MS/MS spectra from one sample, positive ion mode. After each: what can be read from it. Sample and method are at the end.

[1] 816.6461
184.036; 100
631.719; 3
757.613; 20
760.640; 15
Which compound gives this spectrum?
Ion C46H91NO8P+, likely [M+H]+ of C46H90NO8P; structure open. Likely class: Glycerophospholipids. Eluted at 1381 s.

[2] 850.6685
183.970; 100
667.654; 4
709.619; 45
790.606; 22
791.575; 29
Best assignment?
Best ion formula, uncertain: C50H93NO7P+. This scan alone may not settle the call. Eluted at 1377 s.

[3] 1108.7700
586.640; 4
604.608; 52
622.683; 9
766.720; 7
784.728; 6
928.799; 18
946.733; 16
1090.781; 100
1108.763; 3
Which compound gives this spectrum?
Best ion formula, uncertain: C58H110NO18+. This scan alone may not settle the call. Much of the strong signal is not assigned to this ion. Eluted at 1362 s.

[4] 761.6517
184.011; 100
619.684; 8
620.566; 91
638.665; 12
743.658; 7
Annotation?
Best ion formula, uncertain: C43H90N2O6P+. This scan alone may not settle the call. Eluted at 1356 s.

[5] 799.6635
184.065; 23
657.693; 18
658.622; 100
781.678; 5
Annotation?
Best ion formula, uncertain: C46H92N2O6P+. This scan alone may not settle the call. Eluted at 1373 s.

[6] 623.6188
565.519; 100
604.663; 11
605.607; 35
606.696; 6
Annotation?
Likely inorganic or metal-containing ion. This scan alone may not settle the call. Eluted at 1367 s.

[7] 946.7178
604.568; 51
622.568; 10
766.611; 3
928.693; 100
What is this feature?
Best ion formula, uncertain: C52H100NO13+. Eluted at 1379 s.

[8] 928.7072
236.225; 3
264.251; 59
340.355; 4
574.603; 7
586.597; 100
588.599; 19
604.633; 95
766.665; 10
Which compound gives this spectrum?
Ion formula C52H98NO12+; adduct and structure open. This scan alone may not settle the call. Eluted at 1382 s.

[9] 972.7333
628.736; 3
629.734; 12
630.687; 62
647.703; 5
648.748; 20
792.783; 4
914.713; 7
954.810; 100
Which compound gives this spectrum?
Ion formula C54H102NO13+; adduct and structure open. This scan alone may not settle the call. Eluted at 1376 s.

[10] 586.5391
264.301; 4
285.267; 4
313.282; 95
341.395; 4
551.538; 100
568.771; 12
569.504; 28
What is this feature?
Best ion formula, uncertain: C35H72NO5+. Much of the strong signal is not assigned to this ion. Eluted at 1388 s.

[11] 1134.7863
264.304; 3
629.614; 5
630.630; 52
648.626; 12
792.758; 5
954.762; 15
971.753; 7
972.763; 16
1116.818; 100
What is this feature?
Best ion formula, uncertain: C60H112NO18+. This scan alone may not settle the call. Eluted at 1359 s.

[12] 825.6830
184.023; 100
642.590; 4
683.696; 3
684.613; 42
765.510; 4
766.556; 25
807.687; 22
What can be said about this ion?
Best ion formula, uncertain: C48H94N2O6P+. This scan alone may not settle the call. Eluted at 1364 s.

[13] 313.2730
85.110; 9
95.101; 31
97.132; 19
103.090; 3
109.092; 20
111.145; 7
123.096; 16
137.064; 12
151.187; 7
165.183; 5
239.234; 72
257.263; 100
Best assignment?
Ion formula C19H37O3+; adduct and structure open. This scan alone may not settle the call. Much of the strong signal is not assigned to this ion. Eluted at 1391 s.

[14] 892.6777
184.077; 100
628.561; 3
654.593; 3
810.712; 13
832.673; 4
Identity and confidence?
Ion formula C52H95NO8P+; adduct and structure open. Eluted at 1367 s.

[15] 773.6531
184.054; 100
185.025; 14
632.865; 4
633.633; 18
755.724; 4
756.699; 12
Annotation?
Best ion formula, uncertain: C44H90N2O6P+. This scan alone may not settle the call. Eluted at 1359 s.

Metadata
Species: Homo sapiens
Acquired on: LTQ Orbitrap Velos
Sample metadata: material: cultured cells (lipid extract); strain: Huh7 cell line; treatment: mock infection; method: positive ion mode lipidomics, LC-MS/MS; time: 24 h post infection
Title: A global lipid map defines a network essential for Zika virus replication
